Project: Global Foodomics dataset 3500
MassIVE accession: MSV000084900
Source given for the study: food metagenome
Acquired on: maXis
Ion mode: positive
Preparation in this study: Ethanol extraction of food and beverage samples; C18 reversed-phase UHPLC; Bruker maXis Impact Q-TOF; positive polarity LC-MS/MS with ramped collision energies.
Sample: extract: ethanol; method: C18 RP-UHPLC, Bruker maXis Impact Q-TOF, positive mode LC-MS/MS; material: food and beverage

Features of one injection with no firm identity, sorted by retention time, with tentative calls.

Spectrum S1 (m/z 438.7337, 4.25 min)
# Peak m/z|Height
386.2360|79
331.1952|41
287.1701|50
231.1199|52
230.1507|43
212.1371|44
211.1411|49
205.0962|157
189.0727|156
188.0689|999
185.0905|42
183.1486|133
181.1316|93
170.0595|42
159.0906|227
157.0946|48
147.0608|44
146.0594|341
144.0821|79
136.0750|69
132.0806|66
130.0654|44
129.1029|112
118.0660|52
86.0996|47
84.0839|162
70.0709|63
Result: Fragments with one fitting formula: 132.0806 C9H10N+, 129.1029 C6H13N2O+, 118.0660 C8H8N+. Formula: undetermined. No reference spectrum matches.

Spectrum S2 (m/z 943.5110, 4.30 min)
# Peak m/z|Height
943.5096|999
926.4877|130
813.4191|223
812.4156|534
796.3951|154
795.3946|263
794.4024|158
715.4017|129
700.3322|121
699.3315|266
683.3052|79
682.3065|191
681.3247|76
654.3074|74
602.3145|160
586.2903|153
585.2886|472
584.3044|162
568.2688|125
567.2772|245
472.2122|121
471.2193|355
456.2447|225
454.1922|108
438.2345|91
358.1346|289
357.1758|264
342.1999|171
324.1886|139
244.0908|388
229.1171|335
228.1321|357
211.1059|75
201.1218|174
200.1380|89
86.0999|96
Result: Mass differences fit NH3 to 926.4877. Tentative composition C41H71N10O15+.

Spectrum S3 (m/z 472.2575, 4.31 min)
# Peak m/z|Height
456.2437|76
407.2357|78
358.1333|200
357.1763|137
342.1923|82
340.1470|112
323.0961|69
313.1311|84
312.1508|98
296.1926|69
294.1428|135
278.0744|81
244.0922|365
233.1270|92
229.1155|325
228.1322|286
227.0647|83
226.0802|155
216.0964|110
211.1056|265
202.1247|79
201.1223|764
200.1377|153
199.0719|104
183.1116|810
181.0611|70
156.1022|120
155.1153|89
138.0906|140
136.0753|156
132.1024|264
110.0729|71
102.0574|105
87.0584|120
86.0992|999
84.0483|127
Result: Fragments with one fitting formula: 156.1022 C8H14NO2+, 132.1024 C6H14NO2+. Formula: undetermined. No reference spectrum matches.

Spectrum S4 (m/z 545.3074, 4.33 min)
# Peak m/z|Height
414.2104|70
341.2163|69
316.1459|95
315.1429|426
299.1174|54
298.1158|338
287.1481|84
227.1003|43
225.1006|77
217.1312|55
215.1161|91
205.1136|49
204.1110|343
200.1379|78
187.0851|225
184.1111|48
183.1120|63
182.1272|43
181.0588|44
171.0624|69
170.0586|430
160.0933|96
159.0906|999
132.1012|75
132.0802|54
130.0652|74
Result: Ion C27H41N6O6+, likely [M+H]+ of C27H40N6O6; structure open. This scan alone may not settle the call.
Structure candidates for C27H40N6O6 [M+H]+, most likely first: CC(C)CC(NC(=O)C(NC(=O)C(CCC(N)=O)NC(=O)C(N)Cc1c[nH]c2ccccc12)C(C)C)C(=O)O (in silico), p=9%; CCC(C)C(NC(=O)C(NC(=O)C(CCC(N)=O)NC(=O)C(N)Cc1c[nH]c2ccccc12)C(C)C)C(=O)O (in silico), p=5%; other, p=86%

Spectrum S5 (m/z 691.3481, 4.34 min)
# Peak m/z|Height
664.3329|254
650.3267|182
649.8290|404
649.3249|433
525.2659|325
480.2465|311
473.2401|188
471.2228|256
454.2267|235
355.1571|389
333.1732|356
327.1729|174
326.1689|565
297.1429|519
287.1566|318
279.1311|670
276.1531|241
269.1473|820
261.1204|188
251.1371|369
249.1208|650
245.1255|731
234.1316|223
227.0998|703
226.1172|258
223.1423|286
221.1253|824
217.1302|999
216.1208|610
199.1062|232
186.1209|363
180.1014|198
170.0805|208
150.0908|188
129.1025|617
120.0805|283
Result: Fragments with one fitting formula: 129.1025 C6H13N2O+, 120.0805 C8H10N+. Possible markers: 120.0805 (phenylalanine immonium). Formula: undetermined. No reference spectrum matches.

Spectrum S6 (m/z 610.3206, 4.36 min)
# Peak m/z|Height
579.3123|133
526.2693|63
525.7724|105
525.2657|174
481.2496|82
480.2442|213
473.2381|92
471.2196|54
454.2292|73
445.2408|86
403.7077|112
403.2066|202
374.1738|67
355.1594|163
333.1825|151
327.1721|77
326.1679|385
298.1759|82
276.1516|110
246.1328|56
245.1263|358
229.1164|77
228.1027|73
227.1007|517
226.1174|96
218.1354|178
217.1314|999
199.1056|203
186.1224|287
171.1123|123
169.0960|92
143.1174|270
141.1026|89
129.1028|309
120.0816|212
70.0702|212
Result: Fragments with one fitting formula: 141.1026 C7H13N2O+, 129.1028 C6H13N2O+, 120.0816 C8H10N+. Possible markers: 120.0816 (phenylalanine immonium). Formula: undetermined. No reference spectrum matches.

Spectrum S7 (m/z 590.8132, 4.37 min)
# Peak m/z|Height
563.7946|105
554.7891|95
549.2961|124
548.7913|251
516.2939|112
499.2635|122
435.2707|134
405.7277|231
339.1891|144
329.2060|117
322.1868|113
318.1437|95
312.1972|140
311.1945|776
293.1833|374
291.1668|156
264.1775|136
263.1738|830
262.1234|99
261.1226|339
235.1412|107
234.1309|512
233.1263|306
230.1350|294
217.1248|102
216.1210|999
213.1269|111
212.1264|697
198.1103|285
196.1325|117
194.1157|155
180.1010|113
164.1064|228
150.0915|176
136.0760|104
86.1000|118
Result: Fragments with one fitting formula: 150.0915 C9H12NO+, 136.0760 C8H10NO+. Formula: undetermined. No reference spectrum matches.

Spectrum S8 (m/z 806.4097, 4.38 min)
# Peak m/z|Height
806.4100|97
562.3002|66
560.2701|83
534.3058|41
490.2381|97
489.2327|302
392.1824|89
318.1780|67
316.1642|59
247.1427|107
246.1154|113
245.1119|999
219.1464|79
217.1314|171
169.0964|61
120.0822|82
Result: Main product ions: 318.1780 C12H24N5O5+, 169.0964 C8H13N2O2+. Tentatively CC(NC(=O)C(NC(=O)C(N)Cc1ccccc1)C(C)C)C(=O)N1CCCC1C(=O)NC(Cc1ccccc1)C(=O)N1CCCC1C(=O)NC(CCC(=O)O)C(=O)O or a related isomer (C41H55N7O10, [M+H]+). Class: Carboxylic acids and derivatives.
Structure candidates for C41H55N7O10 [M+H]+, most likely first: CC(NC(=O)C(NC(=O)C(N)Cc1ccccc1)C(C)C)C(=O)N1CCCC1C(=O)NC(Cc1ccccc1)C(=O)N1CCCC1C(=O)NC(CCC(=O)O)C(=O)O, p=60%; other, p=40%
